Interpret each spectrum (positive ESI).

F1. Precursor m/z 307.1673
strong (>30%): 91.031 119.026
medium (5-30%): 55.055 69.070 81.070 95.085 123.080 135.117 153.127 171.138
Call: Low-mass fragments fit 171.138 C10H19O2+, 153.127 C10H17O+, 135.117 C10H15+, 123.080 C8H11O+, 95.085 C7H11+, 81.070 C6H9+, 69.070 C5H9+, 55.055 C4H7+. Retention 6.2 min.

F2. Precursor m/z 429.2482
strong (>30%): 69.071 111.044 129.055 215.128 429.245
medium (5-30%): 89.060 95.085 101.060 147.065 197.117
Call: The ion at 215.128 would be the monomer if this is a proton-bound dimer. Formula candidates: C22H37O8+ 0.44. Low-mass fragments fit 129.055 C6H9O3+, 111.044 C6H7O2+, 101.060 C5H9O2+, 95.085 C7H11+, 89.060 C4H9O2+. Commonly read as 89.060 (polyethylene glycol unit), though other structures fit. Retention 6.5 min.

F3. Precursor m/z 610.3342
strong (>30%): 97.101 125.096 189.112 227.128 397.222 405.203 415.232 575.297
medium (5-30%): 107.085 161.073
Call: Formula candidates: C28H53NO11P+ 0.30. Mass differences fit H2O + NH3 to 575.297. Low-mass fragments fit 125.096 C8H13O+, 107.085 C8H11+, 97.101 C7H13+. Retention 6.8 min.

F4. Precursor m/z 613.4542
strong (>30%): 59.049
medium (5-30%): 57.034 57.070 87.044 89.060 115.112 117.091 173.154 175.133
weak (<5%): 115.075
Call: Formula candidates: C32H61N4O7+ 0.15. Low-mass fragments fit 173.154 C10H21O2+, 117.091 C6H13O2+, 115.112 C7H15O+, 89.060 C4H9O2+, 87.044 C4H7O2+, 59.049 C3H7O+, 57.070 C4H9+, 57.034 C3H5O+. Retention 9.5 min.

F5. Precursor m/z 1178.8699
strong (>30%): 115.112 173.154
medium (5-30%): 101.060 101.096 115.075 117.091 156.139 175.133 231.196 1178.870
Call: Low-mass fragments fit 173.154 C10H21O2+, 156.139 C9H18NO+, 117.091 C6H13O2+, 115.112 C7H15O+, 115.075 C6H11O2+, 101.096 C6H13O+, 101.060 C5H9O2+. Retention 9.9 min.

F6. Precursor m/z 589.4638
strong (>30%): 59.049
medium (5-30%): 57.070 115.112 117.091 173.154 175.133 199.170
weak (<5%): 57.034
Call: Formula candidates: C40H61O3+ 0.18. Low-mass fragments fit 173.154 C10H21O2+, 117.091 C6H13O2+, 115.112 C7H15O+, 59.049 C3H7O+, 57.070 C4H9+. Retention 11.4 min.

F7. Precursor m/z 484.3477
strong (>30%): 57.070 [C4H9+] 71.086 [C5H11+] 73.028 [C3H5O2+] 89.060 [C4H9O2+] 133.086 [C6H13O3+]
medium (5-30%): 85.101 [C6H13+] 95.085 [C7H11+] 177.112 [C8H17O4+] 439.326 [C22H47O8+ (CH3NO lost)] 484.354
Call: C23H50NO9+; most likely C23H46O9 as [M+NH4]+. No structure assigned. This scan alone may not settle the call. Retention 6.3 min.
Chance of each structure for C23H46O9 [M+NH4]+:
CCCCCCCCCOCCOCCOCCOCCOCCOCCOCC(=O)O (in silico) 0.15
none of these 0.85

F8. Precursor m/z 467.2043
strong (>30%): 198.965 355.080 [C17H16NaO7+] 467.205 [C25H32NaO7+ precursor]
medium (5-30%): 57.070 [C4H9+] 89.060 95.086 [C7H11+] 133.086 242.954 311.090 [C16H16NaO5+] 386.296
Call: Ion formula probably C25H32NaO7+. Retention 6.8 min.

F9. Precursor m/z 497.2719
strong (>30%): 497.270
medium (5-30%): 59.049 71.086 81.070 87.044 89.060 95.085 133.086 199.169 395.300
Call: Formula candidates: C24H42NaO9+ 0.19. Low-mass fragments fit 133.086 C6H13O3+, 95.085 C7H11+, 89.060 C4H9O2+, 87.044 C4H7O2+, 81.070 C6H9+, 71.086 C5H11+, 59.049 C3H7O+. Commonly read as 133.086 (polyethylene glycol unit), 89.060 (polyethylene glycol unit), though other structures fit. Retention 6.3 min.

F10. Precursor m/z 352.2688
strong (>30%): 57.070 [C4H9+] 71.086 [C5H11+] 73.028 [C3H5O2+] 89.060 [C4H9O2+] 133.086 [C6H13O3+] 195.123 [C8H19O5+] 307.247 [C16H35O5+ (CH3NO lost)]
medium (5-30%): 81.070 [C6H9+] 95.086 [C7H11+] 109.101 [C8H13+]
Call: Ion formula probably C17H38NO6+. Retention 6.4 min.

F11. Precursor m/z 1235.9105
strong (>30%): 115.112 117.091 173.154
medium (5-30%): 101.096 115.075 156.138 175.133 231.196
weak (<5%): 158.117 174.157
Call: Low-mass fragments fit 173.154 C10H21O2+, 156.138 C9H18NO+, 117.091 C6H13O2+, 115.112 C7H15O+, 115.075 C6H11O2+, 101.096 C6H13O+. Retention 9.9 min.

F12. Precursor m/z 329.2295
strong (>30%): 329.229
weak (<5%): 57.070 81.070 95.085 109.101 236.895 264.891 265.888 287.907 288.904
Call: Low-mass fragments fit 109.101 C8H13+, 95.085 C7H11+, 81.070 C6H9+, 57.070 C4H9+. Retention 8.9 min.

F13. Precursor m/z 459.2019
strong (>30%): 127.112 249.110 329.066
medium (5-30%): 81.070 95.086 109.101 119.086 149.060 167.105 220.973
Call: Low-mass fragments fit 127.112 C8H15O+, 119.086 C9H11+, 109.101 C8H13+, 95.086 C7H11+, 81.070 C6H9+. Retention 6.0 min.

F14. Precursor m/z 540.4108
strong (>30%): 57.034 [C3H5O+] 157.122 [C9H17O2+]
medium (5-30%): 59.049 [C3H7O+] 81.070 [C6H9+] 99.080 [C6H11O+] 101.096 [C6H13O+] 115.075 [C6H11O2+] 117.091 [C6H13O2+] 175.133 [C9H19O3+] 215.164 [C12H23O3+]
Call: C27H58NO9+; most likely C27H54O9 as [M+NH4]+. No structure assigned. Retention 6.2 min.
Chance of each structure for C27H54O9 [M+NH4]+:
C=CCOCC(C)OCC(C)OCC(C)OCC(C)OCC(C)OCC(C)OCC(C)OCC(C)O (in silico) 0.19
C=CCOC(C)COC(C)COC(C)COC(C)COC(C)COC(C)COC(C)COC(C)CO (in silico) 0.03
none of these 0.78

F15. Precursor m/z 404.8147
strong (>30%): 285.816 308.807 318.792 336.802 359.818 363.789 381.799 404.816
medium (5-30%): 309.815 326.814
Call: Reads as inorganic or metal-containing ion. Retention 12.3 min.

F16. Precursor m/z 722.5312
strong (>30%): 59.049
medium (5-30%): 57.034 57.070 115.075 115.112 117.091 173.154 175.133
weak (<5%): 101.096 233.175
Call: Formula candidates: C38H77NO9P+ 0.40; C40H72N3O8+ 0.15. Low-mass fragments fit 173.154 C10H21O2+, 117.091 C6H13O2+, 115.112 C7H15O+, 115.075 C6H11O2+, 59.049 C3H7O+, 57.070 C4H9+, 57.034 C3H5O+. Retention 10.3 min.

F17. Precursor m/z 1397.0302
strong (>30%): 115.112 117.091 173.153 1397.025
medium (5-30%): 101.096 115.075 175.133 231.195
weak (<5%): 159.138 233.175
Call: Low-mass fragments fit 173.153 C10H21O2+, 117.091 C6H13O2+, 115.112 C7H15O+, 115.075 C6H11O2+, 101.096 C6H13O+. Retention 10.5 min.

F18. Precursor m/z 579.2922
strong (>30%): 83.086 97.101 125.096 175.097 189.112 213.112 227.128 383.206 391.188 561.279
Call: Formula candidates: C29H43N2O10+ 0.70; C27H48O11P+ 0.25. If C29H43N2O10+: main product ions: 561.279 C29H41N2O9+, 391.188 C20H27N2O6+, 383.206 C20H31O7+, 227.128 C12H19O4+, 213.112 C11H17O4+, 189.112 C9H17O4+, 175.097 C8H15O4+, 125.096 C8H13O+, 97.101 C7H13+, 83.086 C6H11+. Retention 6.6 min.

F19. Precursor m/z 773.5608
strong (>30%): 59.049 [C3H7O+] 117.091 [C6H13O2+]
medium (5-30%): 57.034 [C3H5O+] 115.075 [C6H11O2+] 125.096 [C8H13O+] 175.133 [C9H19O3+] 227.127 [C12H19O4+]
weak (<5%): 99.080 [C6H11O+] 189.112 [C9H17O4+] 233.174 [C12H25O4+]
Call: Tentatively CC(O)COC(C)COC(C)COC(C)COC(C)COC(C)COC(C)COC(C)COC(C)COC(C)COC(C)COC(C)COC(C)CO (C39H80O14, [M+H]+). Class: Organooxygen compounds. Retention 6.5 min.
Chance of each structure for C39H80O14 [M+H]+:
CC(O)COC(C)COC(C)COC(C)COC(C)COC(C)COC(C)COC(C)COC(C)COC(C)COC(C)COC(C)COC(C)CO 0.65
none of these 0.35

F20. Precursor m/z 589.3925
strong (>30%): 589.390 [C29H58NaO10+ precursor]
medium (5-30%): 543.387 [C28H56NaO8+ (CH2O2 lost)]
weak (<5%): 59.049 [C3H7O+] 87.044 [C4H7O2+] 89.060 [C4H9O2+] 95.085 [C7H11+] 153.089 [C7H14NaO2+] 427.305 [C22H44NaO6+] 485.345 [C25H50NaO7+] 544.390
Call: C29H58NaO10+; most likely C29H58O10 as [M+Na]+. No structure assigned. Class: Carboxylic acids and derivatives. Another ion of the same compound would help confirm this. Retention 7.6 min.

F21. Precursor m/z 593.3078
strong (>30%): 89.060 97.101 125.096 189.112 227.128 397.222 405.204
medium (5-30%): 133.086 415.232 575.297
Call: Formula candidates: C28H50O11P+ 0.38; C30H45N2O10+ 0.32; C33H46NaO8+ 0.23. Mass differences fit H2O to 575.297. Low-mass fragments fit 133.086 C6H13O3+, 125.096 C8H13O+, 97.101 C7H13+, 89.060 C4H9O2+. Commonly read as 133.086 (polyethylene glycol unit), 89.060 (polyethylene glycol unit), though other structures fit. Retention 6.8 min.

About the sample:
Source given for the study: built environment
Instrument: Q Exactive
Preparation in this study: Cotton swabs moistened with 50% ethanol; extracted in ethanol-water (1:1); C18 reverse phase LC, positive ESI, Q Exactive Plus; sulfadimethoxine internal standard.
Sample: method: C18 positive ESI Q Exactive Plus; extract: 50% ethanol; surface location: building_door_handle; material: metal surface swab; setting: teaching building
Study: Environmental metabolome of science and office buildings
Tags: built environment
